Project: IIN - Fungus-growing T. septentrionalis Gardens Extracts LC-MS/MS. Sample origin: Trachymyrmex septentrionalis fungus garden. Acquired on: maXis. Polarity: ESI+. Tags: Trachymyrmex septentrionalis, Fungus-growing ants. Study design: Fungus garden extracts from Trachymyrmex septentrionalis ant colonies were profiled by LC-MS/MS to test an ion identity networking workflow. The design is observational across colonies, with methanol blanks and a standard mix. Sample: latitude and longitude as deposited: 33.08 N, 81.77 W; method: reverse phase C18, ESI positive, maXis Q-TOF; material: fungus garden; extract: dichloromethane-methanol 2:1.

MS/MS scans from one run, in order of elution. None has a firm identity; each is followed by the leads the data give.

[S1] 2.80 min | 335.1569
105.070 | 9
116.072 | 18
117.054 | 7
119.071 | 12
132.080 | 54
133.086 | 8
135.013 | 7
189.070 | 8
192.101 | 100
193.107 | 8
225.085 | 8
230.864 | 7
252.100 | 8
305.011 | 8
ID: Losses from the precursor: C8H13NO5 to 132.080. Low-mass fragments fit 117.054 C5H9O3+, 105.070 C8H9+.

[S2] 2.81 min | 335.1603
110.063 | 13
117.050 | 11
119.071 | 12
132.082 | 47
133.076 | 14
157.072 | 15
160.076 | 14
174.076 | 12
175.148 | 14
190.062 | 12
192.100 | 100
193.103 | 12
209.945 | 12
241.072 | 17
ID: Losses from the precursor: C8H13NO5 to 132.082.

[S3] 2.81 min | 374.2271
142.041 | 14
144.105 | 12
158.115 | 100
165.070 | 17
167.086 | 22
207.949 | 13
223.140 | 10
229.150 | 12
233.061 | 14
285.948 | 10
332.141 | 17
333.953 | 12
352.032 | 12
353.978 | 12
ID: No confident match or formula.

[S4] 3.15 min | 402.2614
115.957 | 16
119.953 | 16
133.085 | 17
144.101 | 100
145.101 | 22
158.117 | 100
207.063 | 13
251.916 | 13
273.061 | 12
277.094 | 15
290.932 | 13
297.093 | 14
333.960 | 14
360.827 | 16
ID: Low-mass fragments fit 145.101 C11H13+. Formula candidates: C24H36NO4+ (33% of fragment height).

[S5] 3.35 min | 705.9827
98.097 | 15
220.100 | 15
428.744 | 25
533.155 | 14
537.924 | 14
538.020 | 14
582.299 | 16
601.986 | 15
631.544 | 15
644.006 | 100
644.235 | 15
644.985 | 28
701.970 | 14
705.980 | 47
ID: Low-mass fragments fit 98.097 C6H12N+.

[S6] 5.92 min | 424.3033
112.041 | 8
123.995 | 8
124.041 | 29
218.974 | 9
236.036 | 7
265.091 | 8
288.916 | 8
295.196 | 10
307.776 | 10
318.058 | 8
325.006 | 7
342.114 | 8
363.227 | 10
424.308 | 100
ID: Tentative composition C24H42NO5+. This scan alone may not settle the call.

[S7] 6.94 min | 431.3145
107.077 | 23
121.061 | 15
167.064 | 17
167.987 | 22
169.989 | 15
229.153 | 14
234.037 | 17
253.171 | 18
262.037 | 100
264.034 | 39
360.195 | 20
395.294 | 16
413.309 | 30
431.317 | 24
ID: Tentative composition C27H43O4+. Much of the strong signal is not assigned to this ion.

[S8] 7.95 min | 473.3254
107.087 | 14 C8H11+
135.116 | 22 C10H15+
137.130 | 15
149.131 | 51 C11H17+
163.094 | 14
163.148 | 22 C12H19+
177.091 | 18 C11H13O2+
191.104 | 14
191.138 | 15
199.152 | 19
218.165 | 13
245.153 | 24 C16H21O2+
315.229 | 100 C21H31O2+
316.238 | 13
ID: Tentative composition C29H45O5+. Estimated probability 0.60.

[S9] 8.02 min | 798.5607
146.982 | 5
147.114 | 5
175.167 | 3
184.072 | 100 C5H15NO4P+
185.076 | 8
263.231 | 5
341.224 | 3
599.507 | 19
600.514 | 11
621.483 | 3
635.495 | 3
739.333 | 3
780.561 | 5
781.571 | 3
ID: C44H81NO9P+; most likely C44H80NO9P as [M+H]+. No structure assigned. Estimated probability 0.75.

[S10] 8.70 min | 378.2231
143.083 | 5
221.124 | 5
239.088 | 6 C16H15S+
249.154 | 7
264.177 | 17 C16H26NS+
265.182 | 7
282.146 | 5
320.146 | 35 C21H22NS+ (C4H10 lost)
321.156 | 11
322.159 | 6
334.172 | 5
363.204 | 37
364.203 | 5
378.226 | 100 C25H32NS+ (precursor)
ID: C25H32NS+; most likely C25H31NS as [M+H]+. No structure assigned. This scan alone may not settle the call. Estimated probability 0.76.

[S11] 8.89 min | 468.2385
167.987 | 6
175.108 | 12
189.126 | 100 C13H17O+
190.129 | 27
225.044 | 6
301.258 | 7
356.101 | 7
356.138 | 6
412.174 | 54 C23H26NO6+ (C4H8 lost)
413.185 | 17
415.183 | 6
429.377 | 10
451.229 | 6
468.236 | 18 C27H34NO6+ (precursor)
ID: Tentative composition C27H34NO6+. Estimated probability 0.58.

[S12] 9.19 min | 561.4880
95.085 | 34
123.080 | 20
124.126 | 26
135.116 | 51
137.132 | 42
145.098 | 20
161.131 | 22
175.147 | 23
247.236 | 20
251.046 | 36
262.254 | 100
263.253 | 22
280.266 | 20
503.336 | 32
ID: Tentative composition C36H65O4+. Much of the strong signal is not assigned to this ion.

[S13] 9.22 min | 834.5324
120.967 | 7 C2H2O4P+
138.057 | 7
218.022 | 5
233.174 | 4
236.029 | 100 C5H12NNaO6P+
237.034 | 13
263.242 | 4
575.509 | 9
599.497 | 6
621.492 | 14
622.487 | 9
719.451 | 4
720.464 | 5
834.528 | 12 C44H78NNaO10P+ (precursor)
ID: C44H78NNaO10P+; most likely C44H78NO10P as [M+Na]+. No structure assigned. Estimated probability 0.70.

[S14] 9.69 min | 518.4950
105.069 | 13 C8H9+
179.015 | 17
181.013 | 16
206.191 | 100 C14H24N+
208.179 | 8
222.040 | 8
224.186 | 8
234.210 | 11
251.040 | 9
299.078 | 7
321.940 | 9
367.794 | 11
399.358 | 8
452.233 | 9
ID: Tentative composition C34H64NO2+. This scan alone may not settle the call. Estimated probability 0.79.

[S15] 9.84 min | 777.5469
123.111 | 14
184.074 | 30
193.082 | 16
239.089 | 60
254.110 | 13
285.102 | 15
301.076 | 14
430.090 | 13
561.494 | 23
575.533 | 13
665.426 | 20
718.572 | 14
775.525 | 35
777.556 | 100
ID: Not annotated.
